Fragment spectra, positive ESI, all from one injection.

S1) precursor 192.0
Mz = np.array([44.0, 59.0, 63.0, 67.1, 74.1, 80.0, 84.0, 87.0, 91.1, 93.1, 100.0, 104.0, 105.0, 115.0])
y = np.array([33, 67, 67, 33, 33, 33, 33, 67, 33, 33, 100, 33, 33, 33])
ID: Best ion formula, uncertain: C6H10NO4S+. The call may need more than this one scan. Retention time: 6.2 min.

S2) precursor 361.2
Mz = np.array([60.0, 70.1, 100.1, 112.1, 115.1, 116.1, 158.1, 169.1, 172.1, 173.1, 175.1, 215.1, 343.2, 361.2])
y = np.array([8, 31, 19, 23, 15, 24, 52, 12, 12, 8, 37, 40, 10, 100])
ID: Best ion formula, uncertain: C21H29O5+. The call may need more than this one scan. Retention time: 6.4 min.

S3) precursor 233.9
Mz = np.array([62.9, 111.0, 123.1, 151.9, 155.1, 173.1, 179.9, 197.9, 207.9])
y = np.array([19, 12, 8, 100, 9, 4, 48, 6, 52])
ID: Reads as inorganic or metal-containing ion. (p = 0.80). Retention time: 6.4 min.

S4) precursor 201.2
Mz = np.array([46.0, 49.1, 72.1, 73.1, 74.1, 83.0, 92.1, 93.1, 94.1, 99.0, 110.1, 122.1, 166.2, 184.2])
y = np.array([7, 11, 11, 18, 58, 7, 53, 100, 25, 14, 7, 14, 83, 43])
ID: Best ion formula, uncertain: C10H25N4+. This ion alone may not settle the call. Retention time: 6.4 min.

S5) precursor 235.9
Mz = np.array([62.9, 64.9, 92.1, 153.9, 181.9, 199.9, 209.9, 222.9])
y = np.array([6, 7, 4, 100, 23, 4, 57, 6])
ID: Reads as inorganic or metal-containing ion. (p = 0.80). Retention time: 6.4 min.

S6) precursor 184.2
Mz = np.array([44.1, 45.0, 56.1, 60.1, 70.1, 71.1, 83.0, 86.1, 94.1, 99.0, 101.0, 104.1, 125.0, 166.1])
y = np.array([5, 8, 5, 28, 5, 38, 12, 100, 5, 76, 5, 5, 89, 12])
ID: Best ion formula, uncertain: C10H22N3+. Retention time: 6.5 min.

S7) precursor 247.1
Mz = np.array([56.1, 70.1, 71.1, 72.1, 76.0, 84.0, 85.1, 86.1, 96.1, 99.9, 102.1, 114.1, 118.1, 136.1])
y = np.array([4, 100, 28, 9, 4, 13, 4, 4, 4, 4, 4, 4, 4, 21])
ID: Best ion formula, uncertain: C10H19N2O5+. The call may need more than this one scan. Retention time: 6.5 min.

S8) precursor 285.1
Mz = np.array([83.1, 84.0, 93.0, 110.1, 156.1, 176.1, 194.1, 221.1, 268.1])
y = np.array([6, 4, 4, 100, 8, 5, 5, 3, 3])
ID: Best ion formula, uncertain: C10H17N6O4+. (p = 0.62). Retention time: 6.5 min.

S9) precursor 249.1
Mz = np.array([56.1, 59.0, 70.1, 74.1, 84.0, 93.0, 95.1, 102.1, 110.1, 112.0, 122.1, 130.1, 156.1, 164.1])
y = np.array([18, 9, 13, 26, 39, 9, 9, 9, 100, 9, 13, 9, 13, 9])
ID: Best ion formula, uncertain: C9H17N2O6+. The call may need more than this one scan. (p = 0.73). Retention time: 6.6 min.
Chance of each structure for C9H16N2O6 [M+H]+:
0.33 Thr-Glu, CC(O)C(N)C(=O)NC(CCC(=O)O)C(=O)O
0.03 gamma-glutamylthreonine, CC(O)C(NC(=O)CCC(N)C(=O)O)C(=O)O
0.64 not listed

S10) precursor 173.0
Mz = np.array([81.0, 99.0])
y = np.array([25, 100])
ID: Reads as inorganic or metal-containing ion. (p = 0.80). Retention time: 6.8 min.

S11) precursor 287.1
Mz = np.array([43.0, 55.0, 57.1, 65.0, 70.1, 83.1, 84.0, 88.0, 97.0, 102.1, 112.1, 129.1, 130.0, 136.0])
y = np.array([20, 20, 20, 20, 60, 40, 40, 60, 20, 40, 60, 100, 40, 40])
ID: Best ion formula, uncertain: C10H15N4O6+. This ion alone may not settle the call. Retention time: 7.0 min.

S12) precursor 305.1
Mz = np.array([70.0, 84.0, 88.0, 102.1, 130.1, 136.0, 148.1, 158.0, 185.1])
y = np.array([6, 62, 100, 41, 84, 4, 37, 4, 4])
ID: C10H17N4O7+; most likely C10H16N4O7 as [M+H]+. No structure assigned. Retention time: 7.0 min.

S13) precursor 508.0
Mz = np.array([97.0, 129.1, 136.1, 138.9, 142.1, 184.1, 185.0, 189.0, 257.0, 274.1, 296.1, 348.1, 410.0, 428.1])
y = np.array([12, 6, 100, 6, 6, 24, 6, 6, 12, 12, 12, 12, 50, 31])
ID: Best ion formula, uncertain: C11H18FN5O11P3+. (p = 0.57). Retention time: 7.8 min.
Chance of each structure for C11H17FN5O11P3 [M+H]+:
0.20 Nc1ncnc2c1ncn2C1OC(COP(=O)(O)CP(=O)(O)OP(=O)(O)F)C(O)C1O
0.08 Nc1ncnc2c1ncn2C1CC(O)C(COP(=O)(O)C(F)P(=O)(O)OP(=O)(O)O)O1
0.72 not listed

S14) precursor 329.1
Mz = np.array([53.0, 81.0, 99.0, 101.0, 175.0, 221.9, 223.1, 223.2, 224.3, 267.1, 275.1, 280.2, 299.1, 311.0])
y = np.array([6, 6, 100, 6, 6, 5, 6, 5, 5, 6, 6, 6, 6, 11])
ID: Reads as inorganic or metal-containing ion. This scan alone may not settle the call. (p = 0.61). Retention time: 9.7 min.

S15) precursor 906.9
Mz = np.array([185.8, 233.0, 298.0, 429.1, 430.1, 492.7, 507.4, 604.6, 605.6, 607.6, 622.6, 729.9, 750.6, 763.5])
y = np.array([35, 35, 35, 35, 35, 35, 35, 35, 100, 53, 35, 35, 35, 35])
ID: Best ion formula, uncertain: C58H116NO5+. Retention time: 9.9 min.

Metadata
Sample origin: Homo sapiens
Mass spectrometer: ABI Sciex 6600 TripleTOF
Material: breast cancer cells
Genotype: YEATS4 knockdown
Strain: MCF-7
Sample: sample source: MCF-7 cell; chromatography: Reversed phase; ACQUITY UPLC BEH Amide (100 x 2.1mm,1.7um)
Project: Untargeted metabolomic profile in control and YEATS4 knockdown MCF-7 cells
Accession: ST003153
